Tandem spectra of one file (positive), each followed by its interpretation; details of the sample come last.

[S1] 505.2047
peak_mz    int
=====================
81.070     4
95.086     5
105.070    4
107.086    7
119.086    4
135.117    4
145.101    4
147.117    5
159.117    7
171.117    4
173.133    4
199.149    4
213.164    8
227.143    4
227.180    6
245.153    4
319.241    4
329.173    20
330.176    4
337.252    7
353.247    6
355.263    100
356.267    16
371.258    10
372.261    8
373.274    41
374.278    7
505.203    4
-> Ion formula C24H34NaO10+; adduct and structure open. This scan alone may not settle the call. Some main peaks are unassigned, so the spectrum may be mixed. Retention time: 3.8 min.

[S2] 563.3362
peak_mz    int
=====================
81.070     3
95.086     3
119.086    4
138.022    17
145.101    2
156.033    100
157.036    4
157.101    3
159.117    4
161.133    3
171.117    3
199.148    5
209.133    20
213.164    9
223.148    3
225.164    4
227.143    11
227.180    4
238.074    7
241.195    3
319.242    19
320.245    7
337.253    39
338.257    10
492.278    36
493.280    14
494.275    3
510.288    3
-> Likely CC(CCC(=O)NC(CO)CS(=O)(=O)O)C1CCC2C3C(O)CC4CC(O)CCC4(C)C3CC(O)C12C (C27H47NO8S, [M+NH4]+). Class: Steroids and steroid derivatives. Retention time: 3.6 min.
Possible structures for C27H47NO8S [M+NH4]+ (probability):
- 70% CC(CCC(=O)NC(CO)CS(=O)(=O)O)C1CCC2C3C(O)CC4CC(O)CCC4(C)C3CC(O)C12C
- 30% other
Annotated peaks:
- 138.022 C3H8NO3S+
- 156.033 C3H10NO4S+
- 199.148 C15H19+
- 213.164 C16H21+
- 225.164 C17H21+
- 227.143 C16H19O+
- 227.180 C17H23+
- 238.074 C8H16NO5S+
- 492.278 C27H42NO5S+ (H9NO3 lost)

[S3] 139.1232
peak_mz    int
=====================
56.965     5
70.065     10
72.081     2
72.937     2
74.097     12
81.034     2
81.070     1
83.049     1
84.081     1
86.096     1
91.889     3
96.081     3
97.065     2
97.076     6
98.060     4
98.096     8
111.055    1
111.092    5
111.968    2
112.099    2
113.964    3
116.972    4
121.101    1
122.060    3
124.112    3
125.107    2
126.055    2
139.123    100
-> Tentative composition C8H15N2+. This scan alone may not settle the call. Retention time: 3.8 min.
Annotated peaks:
- 70.065 C4H8N+ (C4H7N lost)
- 72.081 C4H10N+ (C4H5N lost)
- 74.097 C4H12N+ (C4H3N lost)
- 81.070 C6H9+ (C2H6N2 lost)
- 84.081 C5H10N+ (C3H5N lost)
- 86.096 C5H12N+ (C3H3N lost)
- 96.081 C6H10N+ (C2H5N lost)
- 97.076 C5H9N2+ (C3H6 lost)
- 98.096 C6H12N+ (C2H3N lost)
- 111.092 C6H11N2+ (C2H4 lost)
- 125.107 C7H13N2+ (CH2 lost)
- 139.123 precursor

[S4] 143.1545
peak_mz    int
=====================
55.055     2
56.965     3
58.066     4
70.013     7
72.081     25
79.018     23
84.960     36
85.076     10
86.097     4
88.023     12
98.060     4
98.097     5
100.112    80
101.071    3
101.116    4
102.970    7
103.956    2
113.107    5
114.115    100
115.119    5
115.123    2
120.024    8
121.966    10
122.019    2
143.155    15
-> Ion C8H19N2+, likely [M+H]+ of C8H18N2; structure open. Retention time: 3.8 min.
Annotated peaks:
- 72.081 C4H10N+ (C4H9N lost)
- 85.076 C4H9N2+ (C4H10 lost)
- 98.097 C6H12N+ (C2H7N lost)
- 100.112 C6H14N+ (C2H5N lost)
- 113.107 C6H13N2+ (C2H6 lost)
- 143.155 precursor

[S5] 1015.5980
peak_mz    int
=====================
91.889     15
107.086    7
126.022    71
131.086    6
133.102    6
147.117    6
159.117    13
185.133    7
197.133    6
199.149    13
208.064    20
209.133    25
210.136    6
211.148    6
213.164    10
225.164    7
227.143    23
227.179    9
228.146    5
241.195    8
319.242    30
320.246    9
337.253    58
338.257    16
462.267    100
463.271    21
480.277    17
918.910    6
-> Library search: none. No confident formula. Small ions: 159.117 C12H15+, 147.117 C11H15+, 133.102 C10H13+, 131.086 C10H11+, 107.086 C8H11+. Retention time: 3.6 min.

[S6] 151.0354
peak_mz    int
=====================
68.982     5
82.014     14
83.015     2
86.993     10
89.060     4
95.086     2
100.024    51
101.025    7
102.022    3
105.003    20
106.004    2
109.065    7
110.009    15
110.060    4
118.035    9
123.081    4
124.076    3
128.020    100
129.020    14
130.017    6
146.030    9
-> Likely magnesium adduct ion: MgC5H7N2O2+. Retention time: 3.7 min.

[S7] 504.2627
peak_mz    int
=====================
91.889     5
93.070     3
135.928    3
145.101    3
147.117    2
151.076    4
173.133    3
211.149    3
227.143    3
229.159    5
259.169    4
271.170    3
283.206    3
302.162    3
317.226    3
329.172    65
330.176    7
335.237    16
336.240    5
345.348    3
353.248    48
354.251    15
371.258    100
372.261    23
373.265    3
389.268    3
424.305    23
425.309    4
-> Tentative composition C24H42NO8S+. This scan alone may not settle the call. Retention time: 3.7 min.

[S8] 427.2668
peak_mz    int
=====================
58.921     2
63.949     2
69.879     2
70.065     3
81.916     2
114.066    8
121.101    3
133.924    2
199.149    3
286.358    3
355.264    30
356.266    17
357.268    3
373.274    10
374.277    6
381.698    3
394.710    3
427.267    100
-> Tentative composition C21H40NaO7+. This ion alone may not settle the call. Retention time: 3.8 min.

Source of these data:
Species: Mus musculus
MS platform: Q Exactive
Study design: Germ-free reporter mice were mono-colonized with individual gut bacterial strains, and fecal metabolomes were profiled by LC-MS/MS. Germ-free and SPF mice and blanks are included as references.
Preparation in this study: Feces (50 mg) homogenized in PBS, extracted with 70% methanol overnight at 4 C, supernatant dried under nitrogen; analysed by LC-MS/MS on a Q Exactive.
Material: feces
Dataset: Mono-Colonized GF Reporter Mice
